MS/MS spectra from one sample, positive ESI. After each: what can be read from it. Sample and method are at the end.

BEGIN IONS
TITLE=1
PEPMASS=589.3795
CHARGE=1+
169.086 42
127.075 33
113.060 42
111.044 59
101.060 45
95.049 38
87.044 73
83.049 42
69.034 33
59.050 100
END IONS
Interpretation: By mass alone: 169.086 C9H13O3+, 127.075 C7H11O2+, 113.060 C6H9O2+, 111.044 C6H7O2+, 101.060 C5H9O2+, 95.049 C6H7O+, 87.044 C4H7O2+, 83.049 C5H7O+, 69.034 C4H5O+, 59.050 C3H7O+. Eluted at 3.0 min.

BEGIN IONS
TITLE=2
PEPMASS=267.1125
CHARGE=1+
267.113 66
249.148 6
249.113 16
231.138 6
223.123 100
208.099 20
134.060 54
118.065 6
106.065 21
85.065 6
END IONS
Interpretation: Possibly a dimer of the ion at 134.060. Mass differences fit CO2 to 223.123. By mass alone: 118.065 C8H8N+, 106.065 C7H8N+, 85.065 C5H9O+. Formula candidates: C16H15N2O2+, score 0.38. Eluted at 3.1 min.

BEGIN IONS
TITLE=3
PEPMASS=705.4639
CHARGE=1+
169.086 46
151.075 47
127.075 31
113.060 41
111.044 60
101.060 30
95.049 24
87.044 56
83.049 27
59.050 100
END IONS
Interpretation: Formula candidates: C33H69O15+, score 0.59; C44H66O5P+, score 0.12. The first would be C33H68O15 as [M+H]+. If C33H69O15+: main product ions: 169.086 C9H13O3+, 151.075 C9H11O2+, 127.075 C7H11O2+, 113.060 C6H9O2+, 111.044 C6H7O2+, 101.060 C5H9O2+, 95.049 C6H7O+, 87.044 C4H7O2+, 83.049 C5H7O+, 59.050 C3H7O+. Eluted at 3.3 min.

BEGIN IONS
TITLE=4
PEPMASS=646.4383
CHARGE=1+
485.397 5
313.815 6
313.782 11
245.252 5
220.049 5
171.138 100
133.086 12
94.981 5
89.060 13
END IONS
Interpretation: Likely CCCCCCCC(=O)OCCOCCOCCOCCOCCOCCOCCOCCOCCOCCOCCO (C30H60O13, [M+NH4]+). Class: Fatty Acyls. Eluted at 4.5 min.
Ranked candidates for C30H60O13 [M+NH4]+: CCCCCCCC(=O)OCCOCCOCCOCCOCCOCCOCCOCCOCCOCCOCCO: 0.70; CCCCC(CC)C(=O)OCCOCCOCCOCCOCCOCCOCCOCCOCCOCCOCCO: 0.07; something else: 0.23
Annotated peaks: 171.138 = C10H19O2+; 133.086 = C6H13O3+; 89.060 = C4H9O2+

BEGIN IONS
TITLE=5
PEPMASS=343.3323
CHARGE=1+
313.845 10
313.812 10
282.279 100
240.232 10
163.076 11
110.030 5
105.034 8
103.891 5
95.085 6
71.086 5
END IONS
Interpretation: Likely formula C20H42N2O2 ([M+H]+, ion C20H43N2O2+). Eluted at 5.1 min.
Ranked candidates for C20H42N2O2 [M+H]+: N-[2-(2-hydroxyethylamino)ethyl]hexadecanamide, CCCCCCCCCCCCCCCC(=O)NCCNCCO: 0.16; CCCCCCCCCCCCCCCC(=O)N(CCN)CCO (in silico): 0.06; something else: 0.78
Annotated peaks: 282.279 = C18H36NO+ (loss of C2H7NO); 240.232 = C15H30NO+; 95.085 = C7H11+; 71.086 = C5H11+

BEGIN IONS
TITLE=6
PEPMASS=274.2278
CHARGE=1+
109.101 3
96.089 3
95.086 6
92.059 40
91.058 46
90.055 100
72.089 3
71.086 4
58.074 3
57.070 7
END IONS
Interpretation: By mass alone: 95.086 C7H11+, 57.070 C4H9+. Eluted at 5.2 min.

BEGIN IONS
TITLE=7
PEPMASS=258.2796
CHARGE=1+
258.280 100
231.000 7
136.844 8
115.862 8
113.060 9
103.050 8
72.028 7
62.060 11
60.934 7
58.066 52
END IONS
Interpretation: Best ion formula, uncertain: C16H36NO+. Eluted at 6.0 min.
Annotated peaks: 258.280 = C16H36NO+ precursor; 62.060 = C2H8NO+; 58.066 = C3H8N+

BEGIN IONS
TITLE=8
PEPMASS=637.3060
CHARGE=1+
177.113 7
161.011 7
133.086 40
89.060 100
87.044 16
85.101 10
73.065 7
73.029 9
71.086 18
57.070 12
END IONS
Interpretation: Formula candidates: C29H49O15+, score 0.57. The first would be C29H48O15 as [M+H]+. If C29H49O15+: assigned ions: 177.113 C8H17O4+, 133.086 C6H13O3+, 89.060 C4H9O2+, 87.044 C4H7O2+, 85.101 C6H13+, 73.065 C4H9O+, 73.029 C3H5O2+, 71.086 C5H11+, 57.070 C4H9+. Eluted at 6.6 min.

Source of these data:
Sample origin: Homo sapiens
Mass spectrometer: Q Exactive
This injection: material: skin swab
Data set: Pharm vs Control Skin study
Accession: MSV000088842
